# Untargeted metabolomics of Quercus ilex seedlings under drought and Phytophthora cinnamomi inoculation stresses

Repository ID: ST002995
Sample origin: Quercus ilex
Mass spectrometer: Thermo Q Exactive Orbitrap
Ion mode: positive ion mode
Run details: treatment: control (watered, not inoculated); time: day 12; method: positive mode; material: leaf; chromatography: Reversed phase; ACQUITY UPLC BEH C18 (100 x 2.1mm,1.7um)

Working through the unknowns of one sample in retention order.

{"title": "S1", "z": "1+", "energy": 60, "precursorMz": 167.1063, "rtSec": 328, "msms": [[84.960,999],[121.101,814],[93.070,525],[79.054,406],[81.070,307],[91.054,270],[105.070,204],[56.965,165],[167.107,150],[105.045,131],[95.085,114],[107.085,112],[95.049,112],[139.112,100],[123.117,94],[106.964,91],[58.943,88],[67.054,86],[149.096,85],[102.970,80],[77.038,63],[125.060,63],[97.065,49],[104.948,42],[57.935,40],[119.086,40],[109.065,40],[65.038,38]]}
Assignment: Ion C10H15O2+, likely [M+H]+ of C10H14O2; structure open.
Fragment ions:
167.107 = C10H15O2+ (precursor)
149.096 = C10H13O+
139.112 = C9H15O+
125.060 = C7H9O2+
123.117 = C9H15+
121.101 = C9H13+
119.086 = C9H11+
109.065 = C7H9O+
107.085 = C8H11+
105.070 = C8H9+
97.065 = C6H9O+
95.085 = C7H11+
95.049 = C6H7O+
93.070 = C7H9+
91.054 = C7H7+
81.070 = C6H9+
79.054 = C6H7+
77.038 = C6H5+
67.054 = C5H7+

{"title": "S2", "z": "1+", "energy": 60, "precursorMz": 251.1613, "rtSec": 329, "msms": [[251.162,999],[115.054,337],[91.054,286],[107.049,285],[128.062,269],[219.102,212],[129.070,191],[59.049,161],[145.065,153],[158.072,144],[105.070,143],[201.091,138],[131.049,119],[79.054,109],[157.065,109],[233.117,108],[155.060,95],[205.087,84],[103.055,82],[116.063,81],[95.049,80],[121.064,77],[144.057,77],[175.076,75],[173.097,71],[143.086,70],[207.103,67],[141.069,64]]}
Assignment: Fragments with one fitting formula: 59.049 C3H7O+.

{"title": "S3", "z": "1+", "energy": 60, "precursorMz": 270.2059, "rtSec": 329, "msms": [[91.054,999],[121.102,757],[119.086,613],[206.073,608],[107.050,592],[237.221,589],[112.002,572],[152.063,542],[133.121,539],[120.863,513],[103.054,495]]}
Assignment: Ion formula probably C15H28NO3+.
Fragment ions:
121.102 = C9H13+
119.086 = C9H11+
107.050 = C7H7O+
103.054 = C8H7+
91.054 = C7H7+

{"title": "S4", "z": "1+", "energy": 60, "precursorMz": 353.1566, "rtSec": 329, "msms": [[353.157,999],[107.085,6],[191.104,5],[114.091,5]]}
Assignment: Ion C16H26NaO7+, likely [M+Na]+ of C16H26O7; structure open. This ion alone may not settle the call.
Fragment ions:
353.157 = C16H26NaO7+ (precursor)
191.104 = C10H16NaO2+
107.085 = C8H11+

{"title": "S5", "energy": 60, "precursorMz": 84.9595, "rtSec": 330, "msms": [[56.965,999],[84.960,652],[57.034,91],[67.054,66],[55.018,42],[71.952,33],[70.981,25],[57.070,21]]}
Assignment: Likely inorganic or metal-containing ion.

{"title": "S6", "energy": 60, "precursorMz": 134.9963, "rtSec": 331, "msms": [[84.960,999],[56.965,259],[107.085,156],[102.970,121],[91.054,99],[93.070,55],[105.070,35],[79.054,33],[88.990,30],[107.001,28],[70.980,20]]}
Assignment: Probably not a sample metabolite as such: calcium adduct ion, CaC2H7O4+. The spectrum may be mixed.

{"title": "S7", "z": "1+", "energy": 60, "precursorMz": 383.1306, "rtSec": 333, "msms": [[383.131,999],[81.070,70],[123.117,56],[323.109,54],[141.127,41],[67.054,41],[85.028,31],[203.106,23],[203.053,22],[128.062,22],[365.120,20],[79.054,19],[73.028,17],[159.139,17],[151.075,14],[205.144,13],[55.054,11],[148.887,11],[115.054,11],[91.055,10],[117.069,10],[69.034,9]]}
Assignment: Ion formula probably C16H24NaO9+.
Fragment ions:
383.131 = C16H24NaO9+ (precursor)
365.120 = C16H22NaO8+
205.144 = C10H21O4+
203.106 = C13H15O2+
203.053 = C6H12NaO6+
159.139 = C9H19O2+
151.075 = C9H11O2+
141.127 = C9H17O+
128.062 = C10H8+•
123.117 = C9H15+
115.054 = C9H7+
91.055 = C7H7+
85.028 = C4H5O2+
81.070 = C6H9+
79.054 = C6H7+
73.028 = C3H5O2+
69.034 = C4H5O+
67.054 = C5H7+
55.054 = C4H7+

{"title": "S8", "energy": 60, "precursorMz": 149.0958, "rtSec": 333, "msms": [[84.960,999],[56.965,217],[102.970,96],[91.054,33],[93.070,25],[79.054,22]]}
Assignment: Ion formula probably C10H13O+. Possibly formed in the source. Much of the strong signal is not assigned to this ion. The spectrum may be mixed.

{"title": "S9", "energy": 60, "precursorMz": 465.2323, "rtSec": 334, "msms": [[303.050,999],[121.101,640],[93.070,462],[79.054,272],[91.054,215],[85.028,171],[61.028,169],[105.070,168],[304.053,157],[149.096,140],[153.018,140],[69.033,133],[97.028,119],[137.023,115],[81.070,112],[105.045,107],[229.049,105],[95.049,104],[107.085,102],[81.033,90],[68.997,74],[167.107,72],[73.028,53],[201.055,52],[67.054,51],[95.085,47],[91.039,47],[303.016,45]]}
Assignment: Ion formula probably C21H37O11+. The spectrum may be mixed.
Fragment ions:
229.049 = C13H9O4+
201.055 = C12H9O3+
167.107 = C10H15O2+
153.018 = C7H5O4+
149.096 = C10H13O+
137.023 = C7H5O3+
121.101 = C9H13+
107.085 = C8H11+
105.070 = C8H9+
97.028 = C5H5O2+
95.085 = C7H11+
95.049 = C6H7O+
93.070 = C7H9+
91.054 = C7H7+
91.039 = C3H7O3+
85.028 = C4H5O2+
81.070 = C6H9+
81.033 = C5H5O+
79.054 = C6H7+
73.028 = C3H5O2+
69.033 = C4H5O+
68.997 = C3HO2+
67.054 = C5H7+
61.028 = C2H5O2+

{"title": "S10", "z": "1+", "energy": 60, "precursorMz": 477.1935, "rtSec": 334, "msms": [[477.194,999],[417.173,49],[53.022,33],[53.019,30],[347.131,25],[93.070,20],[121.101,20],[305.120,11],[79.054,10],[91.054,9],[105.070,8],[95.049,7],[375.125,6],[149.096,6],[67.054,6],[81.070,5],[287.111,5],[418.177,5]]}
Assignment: Ion formula probably C19H34NaO12+.
Fragment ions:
477.194 = C19H34NaO12+ (precursor)
417.173 = C17H30NaO10+
375.125 = C14H24NaO10+
347.131 = C13H24NaO9+
305.120 = C11H22NaO8+
287.111 = C11H20NaO7+
149.096 = C10H13O+
121.101 = C9H13+
105.070 = C8H9+
95.049 = C6H7O+
93.070 = C7H9+
91.054 = C7H7+
81.070 = C6H9+
79.054 = C6H7+
67.054 = C5H7+

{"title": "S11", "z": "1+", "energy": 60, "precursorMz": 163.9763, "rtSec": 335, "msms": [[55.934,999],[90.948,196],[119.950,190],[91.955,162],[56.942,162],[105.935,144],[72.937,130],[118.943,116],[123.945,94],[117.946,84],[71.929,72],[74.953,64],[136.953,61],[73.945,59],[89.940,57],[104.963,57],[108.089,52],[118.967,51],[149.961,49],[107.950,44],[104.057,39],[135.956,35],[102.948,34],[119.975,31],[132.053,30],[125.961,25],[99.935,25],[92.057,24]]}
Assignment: Likely inorganic or metal-containing ion.

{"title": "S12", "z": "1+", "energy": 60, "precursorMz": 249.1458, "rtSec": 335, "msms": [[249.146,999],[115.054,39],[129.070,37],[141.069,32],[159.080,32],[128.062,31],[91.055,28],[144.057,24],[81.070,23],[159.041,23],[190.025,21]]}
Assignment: Ion formula C13H22NaO3+; adduct and structure open. This ion alone may not settle the call.

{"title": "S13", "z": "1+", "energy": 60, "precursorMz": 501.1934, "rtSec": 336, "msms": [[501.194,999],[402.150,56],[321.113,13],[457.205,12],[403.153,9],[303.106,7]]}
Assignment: Ion formula probably C21H34NaO12+. This ion alone may not settle the call.
Fragment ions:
501.194 = C21H34NaO12+ (precursor)
457.205 = C20H34NaO10+
303.106 = C11H20NaO8+

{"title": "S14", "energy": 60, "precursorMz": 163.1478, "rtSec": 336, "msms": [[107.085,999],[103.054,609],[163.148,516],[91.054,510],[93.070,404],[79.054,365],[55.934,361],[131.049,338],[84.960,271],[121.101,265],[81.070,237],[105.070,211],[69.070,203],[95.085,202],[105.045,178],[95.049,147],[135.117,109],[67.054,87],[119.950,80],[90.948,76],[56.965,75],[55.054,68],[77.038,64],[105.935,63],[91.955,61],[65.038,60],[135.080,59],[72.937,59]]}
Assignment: Ion formula probably C12H19+.
Fragment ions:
163.148 = C12H19+ (precursor)
135.117 = C10H15+
121.101 = C9H13+
107.085 = C8H11+
105.070 = C8H9+
95.085 = C7H11+
93.070 = C7H9+
91.054 = C7H7+
81.070 = C6H9+
79.054 = C6H7+
77.038 = C6H5+
69.070 = C5H9+
67.054 = C5H7+
65.038 = C5H5+
55.054 = C4H7+

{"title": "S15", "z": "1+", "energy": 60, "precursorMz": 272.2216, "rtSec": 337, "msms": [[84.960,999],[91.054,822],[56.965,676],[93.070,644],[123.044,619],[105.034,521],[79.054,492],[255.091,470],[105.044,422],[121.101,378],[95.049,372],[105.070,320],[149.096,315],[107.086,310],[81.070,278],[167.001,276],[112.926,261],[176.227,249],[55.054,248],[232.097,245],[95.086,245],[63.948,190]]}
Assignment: Ion C15H30NO3+, likely [M+NH4]+ of C15H26O3; structure open.
Fragment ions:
149.096 = C10H13O+
123.044 = C7H7O2+
121.101 = C9H13+
107.086 = C8H11+
105.070 = C8H9+
105.034 = C7H5O+
95.086 = C7H11+
95.049 = C6H7O+
93.070 = C7H9+
91.054 = C7H7+
81.070 = C6H9+
79.054 = C6H7+
55.054 = C4H7+

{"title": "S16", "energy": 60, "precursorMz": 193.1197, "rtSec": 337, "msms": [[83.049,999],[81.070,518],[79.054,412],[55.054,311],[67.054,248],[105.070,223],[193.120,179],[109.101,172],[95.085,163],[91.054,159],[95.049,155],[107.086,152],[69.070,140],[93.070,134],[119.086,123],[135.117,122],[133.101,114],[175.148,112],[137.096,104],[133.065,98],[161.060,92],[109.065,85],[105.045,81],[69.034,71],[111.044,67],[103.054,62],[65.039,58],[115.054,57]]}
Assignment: Ion formula C10H18NaO2+; adduct and structure open. This scan alone may not settle the call. The spectrum may be mixed.
Fragment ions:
193.120 = C10H18NaO2+ (precursor)
137.096 = C9H13O+
135.117 = C10H15+
133.101 = C10H13+
119.086 = C9H11+
109.101 = C8H13+
109.065 = C7H9O+
107.086 = C8H11+
105.070 = C8H9+
95.085 = C7H11+
95.049 = C6H7O+
93.070 = C7H9+
91.054 = C7H7+
83.049 = C5H7O+
81.070 = C6H9+
79.054 = C6H7+
69.070 = C5H9+
69.034 = C4H5O+
67.054 = C5H7+
65.039 = C5H5+
55.054 = C4H7+
Possible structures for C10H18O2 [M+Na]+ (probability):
Sobrerol, CC1=CCC(C(C)(C)O)CC1O, p=0.37
2-exo-hydroxy-1,8-cineole, CC1(C)OC2(C)CCC1CC2O, p=0.05
1,7,7-trimethylbicyclo[2.2.1]heptane-2,3-diol, CC1(C)C2CCC1(C)C(O)C2O, p=0.03
2-[(1S)-4-(hydroxymethyl)cyclohex-3-en-1-yl]propan-2-ol, CC(C)(O)C1CC=C(CO)CC1, p=0.03
CC1(C)C2CC(O)C(C)(O)C1C2, p=0.03
something else, p=0.49

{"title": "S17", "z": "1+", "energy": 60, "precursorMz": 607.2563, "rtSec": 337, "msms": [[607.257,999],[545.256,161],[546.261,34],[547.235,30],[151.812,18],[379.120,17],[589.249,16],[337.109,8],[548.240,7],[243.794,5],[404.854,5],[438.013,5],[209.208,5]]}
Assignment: Losses from the precursor: C2H4O2 to 547.235.

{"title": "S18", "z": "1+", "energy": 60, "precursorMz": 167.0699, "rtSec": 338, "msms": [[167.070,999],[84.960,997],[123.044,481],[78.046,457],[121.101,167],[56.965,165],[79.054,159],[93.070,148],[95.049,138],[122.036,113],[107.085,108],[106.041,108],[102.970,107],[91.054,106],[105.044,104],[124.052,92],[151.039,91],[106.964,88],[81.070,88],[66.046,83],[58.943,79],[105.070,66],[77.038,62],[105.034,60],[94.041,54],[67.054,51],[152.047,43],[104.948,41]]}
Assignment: Ion formula C9H11O3+; adduct and structure open. The spectrum may be mixed.
Fragment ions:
167.070 = C9H11O3+ (precursor)
151.039 = C8H7O3+
123.044 = C7H7O2+
122.036 = C7H6O2+•
106.041 = C7H6O+•
105.070 = C8H9+
105.034 = C7H5O+
95.049 = C6H7O+
93.070 = C7H9+
91.054 = C7H7+
81.070 = C6H9+
79.054 = C6H7+
78.046 = C6H6+•
77.038 = C6H5+
67.054 = C5H7+

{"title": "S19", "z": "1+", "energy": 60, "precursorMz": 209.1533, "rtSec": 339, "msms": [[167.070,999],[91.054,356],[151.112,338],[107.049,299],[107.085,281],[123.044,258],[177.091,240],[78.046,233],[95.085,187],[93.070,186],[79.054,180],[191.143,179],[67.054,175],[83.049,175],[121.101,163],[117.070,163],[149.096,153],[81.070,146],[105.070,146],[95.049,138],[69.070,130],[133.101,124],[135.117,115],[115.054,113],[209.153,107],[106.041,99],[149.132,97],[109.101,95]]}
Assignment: Ion formula C13H21O2+; adduct and structure open.
Fragment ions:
209.153 = C13H21O2+ (precursor)
191.143 = C13H19O+
151.112 = C10H15O+
149.132 = C11H17+
149.096 = C10H13O+
135.117 = C10H15+
133.101 = C10H13+
123.044 = C7H7O2+
121.101 = C9H13+
109.101 = C8H13+
107.085 = C8H11+
107.049 = C7H7O+
105.070 = C8H9+
95.085 = C7H11+
95.049 = C6H7O+
93.070 = C7H9+
91.054 = C7H7+
83.049 = C5H7O+
81.070 = C6H9+
79.054 = C6H7+
78.046 = C6H6+•
69.070 = C5H9+
67.054 = C5H7+
Possible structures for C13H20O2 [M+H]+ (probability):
CC(=O)C=CC12OC1(C)CCCC2(C)C, p=0.19
hydroxy-beta-ionone, CC(=O)C=CC1=C(C)CC(O)CC1(C)C, p=0.05
something else, p=0.76
